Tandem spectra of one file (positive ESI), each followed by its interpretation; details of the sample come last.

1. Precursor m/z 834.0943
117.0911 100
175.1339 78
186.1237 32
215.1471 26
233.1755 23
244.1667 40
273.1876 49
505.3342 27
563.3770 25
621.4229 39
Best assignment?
Small ions: 117.0911 C6H13O2+. Formula: undetermined. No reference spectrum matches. Retention time: 8.9 min.

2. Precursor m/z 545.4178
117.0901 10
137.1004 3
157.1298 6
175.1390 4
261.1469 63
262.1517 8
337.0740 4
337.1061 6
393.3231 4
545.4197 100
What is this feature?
Tentative composition C34H57O5+. A better scan would help confirm this. Estimated probability 0.73. Retention time: 8.9 min.
Peaks:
  117.0901: C6H13O2+
  261.1469: C16H21O3+
  545.4197: precursor

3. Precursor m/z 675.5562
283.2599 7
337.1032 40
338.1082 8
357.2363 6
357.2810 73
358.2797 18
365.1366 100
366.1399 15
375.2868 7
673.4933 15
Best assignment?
Tentative composition C42H75O6+. A better scan would help confirm this. Retention time: 8.9 min.

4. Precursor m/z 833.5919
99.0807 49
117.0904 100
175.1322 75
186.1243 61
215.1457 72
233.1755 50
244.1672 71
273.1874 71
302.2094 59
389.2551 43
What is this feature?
Small ions: 99.0807 C6H11O+. Formula: undetermined. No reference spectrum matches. Retention time: 8.9 min.

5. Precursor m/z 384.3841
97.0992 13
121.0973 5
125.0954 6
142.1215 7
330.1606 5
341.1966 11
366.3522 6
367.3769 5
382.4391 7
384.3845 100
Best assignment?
Tentative composition C24H50NO2+. Retention time: 8.9 min.

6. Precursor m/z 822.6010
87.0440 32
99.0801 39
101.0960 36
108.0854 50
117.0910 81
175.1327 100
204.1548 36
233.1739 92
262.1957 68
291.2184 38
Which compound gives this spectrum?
Small ions: 117.0910 C6H13O2+, 87.0440 C4H7O2+. Formula: undetermined. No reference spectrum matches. Retention time: 9.0 min.

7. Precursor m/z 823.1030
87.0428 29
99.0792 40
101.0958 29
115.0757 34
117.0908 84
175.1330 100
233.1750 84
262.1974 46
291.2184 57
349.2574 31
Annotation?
Small ions: 115.0757 C6H11O2+. Formula: undetermined. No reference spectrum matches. Retention time: 9.0 min.

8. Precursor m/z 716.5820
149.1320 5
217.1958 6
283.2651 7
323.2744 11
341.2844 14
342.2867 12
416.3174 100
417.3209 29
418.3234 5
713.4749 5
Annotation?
C44H78NO6+; most likely C44H77NO6 as [M+H]+. No structure assigned. Class: Steroids and steroid derivatives. Estimated probability 0.86. Retention time: 9.0 min.
Peaks:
  149.1320: C11H17+
  217.1958: C16H25+
  323.2744: C24H35+
  341.2844: C24H37O+
  416.3174: C26H42NO3+
Possible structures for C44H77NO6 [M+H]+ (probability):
  CCCCCCC(O)CCCCCCCCCCC(=O)OC1CCC2(C)C(CCC3C2CCC2(C)C(C(C)CCC(=O)NCC(=O)O)CCC32)C1 (in silico): 0.17
  other: 0.83

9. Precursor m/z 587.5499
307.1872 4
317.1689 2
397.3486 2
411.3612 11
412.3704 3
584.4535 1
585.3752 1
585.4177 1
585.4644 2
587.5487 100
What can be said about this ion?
Tentative composition C36H72N2NaO2+. Another ion of the same compound would help confirm this. Retention time: 9.0 min.

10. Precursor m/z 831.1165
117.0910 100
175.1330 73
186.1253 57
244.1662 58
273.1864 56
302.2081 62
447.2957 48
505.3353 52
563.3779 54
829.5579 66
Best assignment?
Small ions: 117.0910 C6H13O2+. Formula: undetermined. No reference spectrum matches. Retention time: 9.0 min.

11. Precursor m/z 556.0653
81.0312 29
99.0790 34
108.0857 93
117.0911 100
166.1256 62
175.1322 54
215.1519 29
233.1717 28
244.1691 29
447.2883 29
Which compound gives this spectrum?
Small ions: 117.0911 C6H13O2+. Formula: undetermined. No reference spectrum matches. Retention time: 9.0 min.

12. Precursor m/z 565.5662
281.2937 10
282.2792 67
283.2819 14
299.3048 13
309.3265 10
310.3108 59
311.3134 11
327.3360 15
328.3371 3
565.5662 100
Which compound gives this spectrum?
Likely N-[2-(hexadecanoylamino)ethyl]octadecanamide, CCCCCCCCCCCCCCCCCC(=O)NCCNC(=O)CCCCCCCCCCCCCCC or a close isomer (C36H72N2O2, [M+H]+). Class: Fatty Acyls. Estimated probability 0.72. Retention time: 9.0 min.
Peaks:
  281.2937: C18H37N2+
  282.2792: C18H36NO+
  299.3048: C18H39N2O+
  309.3265: C20H41N2+
  310.3108: C20H40NO+
  327.3360: C20H43N2O+
  565.5662: precursor
Possible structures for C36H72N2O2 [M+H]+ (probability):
  N-[2-(hexadecanoylamino)ethyl]octadecanamide, CCCCCCCCCCCCCCCCCC(=O)NCCNC(=O)CCCCCCCCCCCCCCC: 0.72
  other: 0.28

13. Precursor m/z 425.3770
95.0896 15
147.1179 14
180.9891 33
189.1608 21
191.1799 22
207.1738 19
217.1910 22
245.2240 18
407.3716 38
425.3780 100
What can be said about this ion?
Ion formula C30H49O+; adduct and structure open. Retention time: 9.0 min.

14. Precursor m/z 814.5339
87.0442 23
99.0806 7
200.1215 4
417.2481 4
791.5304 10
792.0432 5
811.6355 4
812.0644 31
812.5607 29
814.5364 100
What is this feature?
Small ions: 99.0806 C6H11O+, 87.0442 C4H7O2+. Formula: undetermined. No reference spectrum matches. Retention time: 9.0 min.

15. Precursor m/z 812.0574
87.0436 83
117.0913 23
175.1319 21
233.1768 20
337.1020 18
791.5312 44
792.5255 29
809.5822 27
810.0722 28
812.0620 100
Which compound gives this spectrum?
Small ions: 117.0913 C6H13O2+, 87.0436 C4H7O2+. Formula: undetermined. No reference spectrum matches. Retention time: 9.0 min.

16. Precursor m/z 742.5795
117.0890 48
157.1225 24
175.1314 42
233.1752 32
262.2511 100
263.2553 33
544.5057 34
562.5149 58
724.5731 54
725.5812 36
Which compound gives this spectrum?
Ion formula C42H80NO9+; adduct and structure open. A better scan would help confirm this. Retention time: 9.1 min.

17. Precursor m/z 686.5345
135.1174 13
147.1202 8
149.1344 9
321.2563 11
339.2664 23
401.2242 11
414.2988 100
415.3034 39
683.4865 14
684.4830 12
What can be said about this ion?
C42H72NO6+; most likely C42H71NO6 as [M+H]+. No structure assigned. Class: Steroids and steroid derivatives. Estimated probability 0.83. Retention time: 9.1 min.
Peaks:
  135.1174: C10H15+
  321.2563: C24H33+
  339.2664: C24H35O+
  414.2988: C26H40NO3+
Possible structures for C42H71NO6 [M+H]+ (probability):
  CCCCCCC=CCCCCCCCC(=O)OC1CCC2(C)C(CCC3C2CC(O)C2(C)C(C(C)CCC(=O)NCC(=O)O)CCC32)C1: 0.21
  other: 0.79

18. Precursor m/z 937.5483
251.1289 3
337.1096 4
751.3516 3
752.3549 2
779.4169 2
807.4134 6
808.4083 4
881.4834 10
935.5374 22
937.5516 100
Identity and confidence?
Precursor loses C4H8 to 881.4834. Formula: undetermined. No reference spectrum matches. Retention time: 9.1 min.

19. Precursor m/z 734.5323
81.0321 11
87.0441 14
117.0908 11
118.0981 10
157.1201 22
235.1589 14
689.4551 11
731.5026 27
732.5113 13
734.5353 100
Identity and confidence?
Tentative composition C44H73NNaO6+. Another ion of the same compound would help confirm this. Retention time: 9.1 min.

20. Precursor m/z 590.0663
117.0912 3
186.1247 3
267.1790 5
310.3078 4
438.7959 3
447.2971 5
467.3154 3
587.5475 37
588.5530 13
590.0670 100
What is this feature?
Reads as inorganic or metal-containing ion. A better scan would help confirm this. Estimated probability 0.78. Retention time: 9.1 min.

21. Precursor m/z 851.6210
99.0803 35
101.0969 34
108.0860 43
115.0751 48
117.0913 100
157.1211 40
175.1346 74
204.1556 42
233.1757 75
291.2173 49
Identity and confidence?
Small ions: 117.0913 C6H13O2+, 101.0969 C6H13O+. Formula: undetermined. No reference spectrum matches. Retention time: 9.1 min.

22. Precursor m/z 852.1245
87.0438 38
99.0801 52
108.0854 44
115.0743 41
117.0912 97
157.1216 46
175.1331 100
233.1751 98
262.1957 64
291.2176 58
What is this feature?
Small ions: 117.0912 C6H13O2+, 87.0438 C4H7O2+. Formula: undetermined. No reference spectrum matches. Retention time: 9.2 min.

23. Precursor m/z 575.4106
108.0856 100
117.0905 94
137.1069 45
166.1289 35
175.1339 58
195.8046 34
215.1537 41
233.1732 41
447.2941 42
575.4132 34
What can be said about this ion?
Small ions: 137.1069 C8H13N2+. Formula: undetermined. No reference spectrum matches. Retention time: 9.2 min.

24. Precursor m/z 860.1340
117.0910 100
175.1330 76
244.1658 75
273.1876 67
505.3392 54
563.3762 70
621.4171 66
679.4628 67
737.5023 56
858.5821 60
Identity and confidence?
Formula: undetermined. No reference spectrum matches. Retention time: 9.2 min.

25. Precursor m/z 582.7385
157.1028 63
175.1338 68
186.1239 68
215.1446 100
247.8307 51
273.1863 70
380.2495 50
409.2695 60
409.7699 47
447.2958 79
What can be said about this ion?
Formula: undetermined. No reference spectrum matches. Retention time: 9.2 min.

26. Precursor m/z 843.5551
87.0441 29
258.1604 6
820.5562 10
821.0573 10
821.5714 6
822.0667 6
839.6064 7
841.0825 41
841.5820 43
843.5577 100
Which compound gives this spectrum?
Small ions: 87.0441 C4H7O2+. Formula: undetermined. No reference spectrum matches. Retention time: 9.2 min.

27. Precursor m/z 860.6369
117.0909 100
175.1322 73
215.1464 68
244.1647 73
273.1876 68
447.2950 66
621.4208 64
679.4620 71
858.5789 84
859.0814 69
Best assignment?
Formula: undetermined. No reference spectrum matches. Retention time: 9.2 min.

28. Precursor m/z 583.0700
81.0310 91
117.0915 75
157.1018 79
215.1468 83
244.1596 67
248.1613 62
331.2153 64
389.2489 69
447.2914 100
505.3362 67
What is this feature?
Small ions: 157.1018 C12H13+, 117.0915 C6H13O2+. Formula: undetermined. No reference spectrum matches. Retention time: 9.2 min.

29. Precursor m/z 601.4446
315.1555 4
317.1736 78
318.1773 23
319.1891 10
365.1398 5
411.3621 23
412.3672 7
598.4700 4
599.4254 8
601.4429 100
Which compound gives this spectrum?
Tentative composition C37H61O6+. A better scan would help confirm this. Estimated probability 0.78. Retention time: 9.2 min.
Peaks:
  317.1736: C19H25O4+
  319.1891: C19H27O4+
  411.3621: C29H47O+ loss of C8H14O5
  601.4429: precursor

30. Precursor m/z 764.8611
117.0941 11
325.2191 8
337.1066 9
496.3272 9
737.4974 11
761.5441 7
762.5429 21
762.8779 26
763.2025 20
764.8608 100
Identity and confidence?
Formula: undetermined. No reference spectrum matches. Retention time: 9.2 min.

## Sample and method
Organism or sample type: Homo sapiens
Instrument: maXis
Preparation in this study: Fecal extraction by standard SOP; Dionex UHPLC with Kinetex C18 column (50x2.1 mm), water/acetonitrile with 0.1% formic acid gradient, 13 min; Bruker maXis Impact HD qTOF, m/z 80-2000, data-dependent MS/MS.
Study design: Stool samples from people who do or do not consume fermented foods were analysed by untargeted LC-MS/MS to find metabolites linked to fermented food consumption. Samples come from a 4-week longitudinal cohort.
Run details: material: feces
Study: Danone fermentation study
